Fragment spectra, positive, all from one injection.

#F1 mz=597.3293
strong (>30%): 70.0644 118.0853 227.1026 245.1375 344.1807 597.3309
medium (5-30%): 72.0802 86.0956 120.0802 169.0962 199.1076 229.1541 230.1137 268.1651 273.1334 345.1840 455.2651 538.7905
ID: Fragments with one fitting formula: 120.0802 C8H10N+, 118.0853 C5H12NO2+, 86.0956 C5H12N+, 72.0802 C4H10N+, 70.0644 C4H8N+. Commonly read as 120.0802 (phenylalanine immonium), 86.0956 (leucine or isoleucine immonium), 70.0644 (proline immonium), though other structures fit. It comes off at 399 s.

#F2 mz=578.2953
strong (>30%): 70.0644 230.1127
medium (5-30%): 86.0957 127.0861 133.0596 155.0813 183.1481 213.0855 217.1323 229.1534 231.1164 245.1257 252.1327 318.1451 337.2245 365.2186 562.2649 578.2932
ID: Fragments with one fitting formula: 127.0861 C6H11N2O+, 86.0957 C5H12N+, 70.0644 C4H8N+. Commonly read as 70.0644 (proline immonium), though other structures fit. It comes off at 368 s.

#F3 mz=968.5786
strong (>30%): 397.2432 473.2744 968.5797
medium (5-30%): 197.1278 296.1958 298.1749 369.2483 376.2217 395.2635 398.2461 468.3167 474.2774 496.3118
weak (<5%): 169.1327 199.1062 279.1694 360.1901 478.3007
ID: Tentatively CC(C)CC(NC(=O)C(Cc1ccccc1)NC(=O)C1CCCN1C(=O)C1CCCN1C(=O)C(NC(=O)C(NC(=O)C(NC(=O)C1CCCN1C(=O)C(N)C(C)O)C(C)C)C(C)C)C(C)C)C(=O)O or a related isomer (C49H77N9O11, [M+H]+). Class: Polypeptides. It comes off at 440 s.
Fragment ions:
  968.5797 C49H78N9O11+ (precursor)
  296.1958 C15H26N3O3+
  279.1694 C15H23N2O3+
  199.1062 C9H15N2O3+
  197.1278 C10H17N2O2+
  169.1327 C9H17N2O+
Structure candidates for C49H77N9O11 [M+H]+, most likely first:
  CC(C)CC(NC(=O)C(Cc1ccccc1)NC(=O)C1CCCN1C(=O)C1CCCN1C(=O)C(NC(=O)C(NC(=O)C(NC(=O)C1CCCN1C(=O)C(N)C(C)O)C(C)C)C(C)C)C(C)C)C(=O)O, p=0.38
  none of these, p=0.62

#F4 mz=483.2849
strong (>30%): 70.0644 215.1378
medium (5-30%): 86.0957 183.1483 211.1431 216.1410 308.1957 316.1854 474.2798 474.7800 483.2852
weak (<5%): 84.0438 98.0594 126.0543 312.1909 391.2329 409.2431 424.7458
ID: Fragments with one fitting formula: 86.0957 C5H12N+, 70.0644 C4H8N+. Commonly read as 70.0644 (proline immonium), though other structures fit. It comes off at 318 s.

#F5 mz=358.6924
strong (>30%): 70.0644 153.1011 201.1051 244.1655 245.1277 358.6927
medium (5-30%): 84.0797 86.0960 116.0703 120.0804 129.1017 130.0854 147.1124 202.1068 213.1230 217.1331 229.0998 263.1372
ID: Fragments with one fitting formula: 120.0804 C8H10N+, 116.0703 C5H10NO2+, 86.0960 C5H12N+, 84.0797 C5H10N+, 70.0644 C4H8N+. Commonly read as 120.0804 (phenylalanine immonium), 70.0644 (proline immonium), though other structures fit. It comes off at 250 s.

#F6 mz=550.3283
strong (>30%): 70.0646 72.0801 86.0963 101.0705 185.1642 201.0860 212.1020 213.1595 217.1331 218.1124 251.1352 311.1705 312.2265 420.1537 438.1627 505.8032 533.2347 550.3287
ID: Fragments with one fitting formula: 101.0705 C4H9N2O+, 86.0963 C5H12N+, 72.0801 C4H10N+, 70.0646 C4H8N+. Commonly read as 86.0963 (leucine or isoleucine immonium), 70.0646 (proline immonium), though other structures fit. It comes off at 431 s.

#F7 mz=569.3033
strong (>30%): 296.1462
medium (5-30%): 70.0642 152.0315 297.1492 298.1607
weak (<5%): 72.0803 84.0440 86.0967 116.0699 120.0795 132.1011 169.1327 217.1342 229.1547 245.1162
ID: Tentative composition C26H46N2NaO10+. Another ion of the same compound would help confirm this. It comes off at 425 s.
Fragment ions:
  298.1607 C13H25NNaO5+
  152.0315 C5H7NNaO3+
  86.0967 C5H12N+
  70.0642 C4H8N+

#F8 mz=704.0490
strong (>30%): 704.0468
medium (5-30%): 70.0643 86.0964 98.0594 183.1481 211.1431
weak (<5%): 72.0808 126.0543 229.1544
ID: Fragments with one fitting formula: 86.0964 C5H12N+, 72.0808 C4H10N+, 70.0643 C4H8N+. Commonly read as 86.0964 (leucine or isoleucine immonium), 70.0643 (proline immonium), though other structures fit. It comes off at 482 s.

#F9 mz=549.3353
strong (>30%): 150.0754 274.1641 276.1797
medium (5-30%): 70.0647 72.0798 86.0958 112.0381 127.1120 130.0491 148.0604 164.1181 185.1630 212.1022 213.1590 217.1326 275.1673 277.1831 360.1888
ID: Ranked ion formulas (unconfirmed): C30H49N2O5S+ (96% of fragment height). Fragments with one fitting formula: 130.0491 C5H8NO3+, 127.1120 C8H15O+, 112.0381 C5H6NO2+, 86.0958 C5H12N+, 72.0798 C4H10N+, 70.0647 C4H8N+. Commonly read as 70.0647 (proline immonium), though other structures fit. It comes off at 423 s.

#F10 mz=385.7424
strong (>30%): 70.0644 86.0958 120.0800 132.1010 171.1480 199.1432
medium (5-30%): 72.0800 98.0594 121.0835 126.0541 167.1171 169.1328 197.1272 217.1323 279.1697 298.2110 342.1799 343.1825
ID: Fragments with one fitting formula: 120.0800 C8H10N+, 86.0958 C5H12N+, 72.0800 C4H10N+, 70.0644 C4H8N+. Commonly read as 120.0800 (phenylalanine immonium), 86.0958 (leucine or isoleucine immonium), 70.0644 (proline immonium), though other structures fit. It comes off at 427 s.

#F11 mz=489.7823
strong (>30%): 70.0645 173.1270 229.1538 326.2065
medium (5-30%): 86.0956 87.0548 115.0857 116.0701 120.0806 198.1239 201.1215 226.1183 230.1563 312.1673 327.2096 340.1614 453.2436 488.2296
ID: Fragments with one fitting formula: 120.0806 C8H10N+, 116.0701 C5H10NO2+, 115.0857 C5H11N2O+, 87.0548 C3H7N2O+, 86.0956 C5H12N+, 70.0645 C4H8N+. Commonly read as 86.0956 (leucine or isoleucine immonium), 70.0645 (proline immonium), though other structures fit. It comes off at 361 s.

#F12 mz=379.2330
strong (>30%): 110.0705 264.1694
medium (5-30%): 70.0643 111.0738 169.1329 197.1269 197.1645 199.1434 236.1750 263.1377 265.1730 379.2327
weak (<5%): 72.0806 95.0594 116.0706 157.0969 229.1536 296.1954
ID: Likely formula C19H30N4O4 ([M+H]+, ion C19H31N4O4+). It comes off at 368 s.
Fragment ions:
  379.2327 C19H31N4O4+ (precursor)
  264.1694 C14H22N3O2+ loss of C5H9NO2
  263.1377 C14H19N2O3+ loss of C5H12N2O
  236.1750 C13H22N3O+ loss of C6H9NO3
  199.1434 C10H19N2O2+ loss of C9H12N2O2
  197.1645 C11H21N2O+ loss of C8H10N2O3
  197.1269 C10H17N2O2+ loss of C9H14N2O2
  169.1329 C9H17N2O+
  110.0705 C5H8N3+
  70.0643 C4H8N+
Structure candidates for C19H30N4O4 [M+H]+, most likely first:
  CCCCCCCC(=O)NC(Cc1cnc[nH]1)C(=O)N1CCCC1C(=O)O (in silico), p=0.19
  none of these, p=0.81

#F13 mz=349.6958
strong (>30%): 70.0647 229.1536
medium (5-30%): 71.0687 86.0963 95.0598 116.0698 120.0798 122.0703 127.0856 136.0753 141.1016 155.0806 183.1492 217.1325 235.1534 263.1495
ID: Fragments with one fitting formula: 136.0753 C8H10NO+, 122.0703 C6H8N3+, 120.0798 C8H10N+, 116.0698 C5H10NO2+, 95.0598 C5H7N2+, 86.0963 C5H12N+, 70.0647 C4H8N+. Commonly read as 120.0798 (phenylalanine immonium), 86.0963 (leucine or isoleucine immonium), 70.0647 (proline immonium), though other structures fit. It comes off at 356 s.

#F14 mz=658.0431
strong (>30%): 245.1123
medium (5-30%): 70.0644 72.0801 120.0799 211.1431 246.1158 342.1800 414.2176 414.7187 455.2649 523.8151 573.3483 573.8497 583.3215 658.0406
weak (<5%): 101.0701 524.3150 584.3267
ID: Fragments with one fitting formula: 120.0799 C8H10N+, 72.0801 C4H10N+, 70.0644 C4H8N+. Commonly read as 70.0644 (proline immonium), though other structures fit. It comes off at 454 s.

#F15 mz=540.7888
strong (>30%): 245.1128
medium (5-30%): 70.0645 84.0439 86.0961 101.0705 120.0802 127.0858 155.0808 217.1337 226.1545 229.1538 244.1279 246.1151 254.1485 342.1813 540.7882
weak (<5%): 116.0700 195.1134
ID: Fragments with one fitting formula: 120.0802 C8H10N+, 101.0705 C4H9N2O+, 86.0961 C5H12N+, 84.0439 C4H6NO+, 70.0645 C4H8N+. Commonly read as 70.0645 (proline immonium), though other structures fit. It comes off at 368 s.

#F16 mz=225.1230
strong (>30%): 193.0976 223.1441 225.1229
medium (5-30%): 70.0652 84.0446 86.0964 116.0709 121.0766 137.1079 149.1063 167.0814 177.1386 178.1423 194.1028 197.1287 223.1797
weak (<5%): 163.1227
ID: Tentative composition C11H17N2O3+. Another ion of the same compound would help confirm this. It comes off at 74 s.

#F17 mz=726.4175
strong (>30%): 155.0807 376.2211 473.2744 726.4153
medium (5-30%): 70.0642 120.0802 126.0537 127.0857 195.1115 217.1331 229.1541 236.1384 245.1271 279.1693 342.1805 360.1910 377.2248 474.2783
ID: Likely formula C37H55N7O8 ([M+H]+, ion C37H56N7O8+). It comes off at 387 s.
Fragment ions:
  726.4153 C37H56N7O8+ (precursor)
  473.2744 C25H37N4O5+
  342.1805 C19H24N3O3+
  279.1693 C15H23N2O3+
  245.1271 C14H17N2O2+
  236.1384 C12H18N3O2+
  229.1541 C11H21N2O3+
  217.1331 C13H17N2O+
  195.1115 C10H15N2O2+
  155.0807 C7H11N2O2+
  127.0857 C6H11N2O+
  126.0537 C6H8NO2+
  120.0802 C8H10N+
  70.0642 C4H8N+

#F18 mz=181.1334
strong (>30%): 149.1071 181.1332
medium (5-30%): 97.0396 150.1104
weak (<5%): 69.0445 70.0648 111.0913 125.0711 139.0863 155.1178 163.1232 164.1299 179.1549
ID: Likely formula C10H16N2O ([M+H]+, ion C10H17N2O+). It comes off at 125 s.
Fragment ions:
  181.1332 C10H17N2O+ (precursor)
  149.1071 C9H13N2+ loss of CH4O
  139.0863 C7H11N2O+ loss of C3H6
  125.0711 C6H9N2O+ loss of C4H8
  111.0913 C6H11N2+ loss of C4H6O
  97.0396 C4H5N2O+ loss of C6H12

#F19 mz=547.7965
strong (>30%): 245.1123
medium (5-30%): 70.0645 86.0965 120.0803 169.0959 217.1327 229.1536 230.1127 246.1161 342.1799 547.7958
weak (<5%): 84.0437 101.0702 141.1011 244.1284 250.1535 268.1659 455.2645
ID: Fragments with one fitting formula: 120.0803 C8H10N+, 86.0965 C5H12N+, 70.0645 C4H8N+. Commonly read as 70.0645 (proline immonium), though other structures fit. It comes off at 367 s.

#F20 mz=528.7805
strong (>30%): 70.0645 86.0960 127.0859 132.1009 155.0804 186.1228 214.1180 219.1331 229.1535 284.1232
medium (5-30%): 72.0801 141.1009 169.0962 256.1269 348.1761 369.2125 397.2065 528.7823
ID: Fragments with one fitting formula: 86.0960 C5H12N+, 72.0801 C4H10N+, 70.0645 C4H8N+. Commonly read as 86.0960 (leucine or isoleucine immonium), 70.0645 (proline immonium), though other structures fit. It comes off at 363 s.

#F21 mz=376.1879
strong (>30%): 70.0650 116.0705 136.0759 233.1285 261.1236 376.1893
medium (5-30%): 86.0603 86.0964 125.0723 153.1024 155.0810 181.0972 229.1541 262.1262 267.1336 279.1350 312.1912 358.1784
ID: Fragments with one fitting formula: 153.1024 C8H13N2O+, 136.0759 C8H10NO+, 116.0705 C5H10NO2+, 86.0964 C5H12N+, 86.0603 C4H8NO+, 70.0650 C4H8N+. Commonly read as 136.0759 (tyrosine immonium), 70.0650 (proline immonium), though other structures fit. It comes off at 65 s.

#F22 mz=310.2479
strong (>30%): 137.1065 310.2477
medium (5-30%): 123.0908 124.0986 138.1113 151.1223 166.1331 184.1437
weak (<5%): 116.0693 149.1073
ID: Ranked ion formulas (unconfirmed): C17H32N3O2+ (92% of fragment height). The first would be C17H31N3O2 as [M+H]+. Assuming C17H32N3O2+: fragments: 184.1437 C9H18N3O+, 166.1331 C9H16N3+, 151.1223 C9H15N2+, 149.1073 C9H13N2+, 137.1065 C8H13N2+, 123.0908 C7H11N2+, 116.0693 C5H10NO2+. It comes off at 468 s.

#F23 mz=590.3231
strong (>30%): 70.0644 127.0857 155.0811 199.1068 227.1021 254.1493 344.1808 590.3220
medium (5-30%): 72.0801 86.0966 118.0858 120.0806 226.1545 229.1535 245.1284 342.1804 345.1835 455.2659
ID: Fragments with one fitting formula: 120.0806 C8H10N+, 118.0858 C5H12NO2+, 86.0966 C5H12N+, 72.0801 C4H10N+, 70.0644 C4H8N+. Commonly read as 120.0806 (phenylalanine immonium), 86.0966 (leucine or isoleucine immonium), 70.0644 (proline immonium), though other structures fit. It comes off at 400 s.

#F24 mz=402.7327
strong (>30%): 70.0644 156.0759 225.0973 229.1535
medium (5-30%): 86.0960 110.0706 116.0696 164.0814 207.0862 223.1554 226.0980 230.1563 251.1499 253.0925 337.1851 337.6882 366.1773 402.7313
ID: Fragments with one fitting formula: 116.0696 C5H10NO2+, 110.0706 C5H8N3+, 86.0960 C5H12N+, 70.0644 C4H8N+. Commonly read as 110.0706 (histidine immonium), 70.0644 (proline immonium), though other structures fit. It comes off at 376 s.

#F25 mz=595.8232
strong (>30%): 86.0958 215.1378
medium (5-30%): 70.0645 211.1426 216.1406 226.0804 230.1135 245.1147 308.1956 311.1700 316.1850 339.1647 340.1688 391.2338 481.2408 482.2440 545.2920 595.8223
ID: Fragments with one fitting formula: 86.0958 C5H12N+, 70.0645 C4H8N+. Commonly read as 86.0958 (leucine or isoleucine immonium), 70.0645 (proline immonium), though other structures fit. It comes off at 361 s.

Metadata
Organism or sample type: Burkholderia
MS platform: impact
Medium: LB
Strain: Burkholderia cenocepacia K56-2
Time: 48 h
Extract: solid-phase extraction
Project: Burkholderia trimethoprim LB
Tags: Burkholderia, Trimethoprim
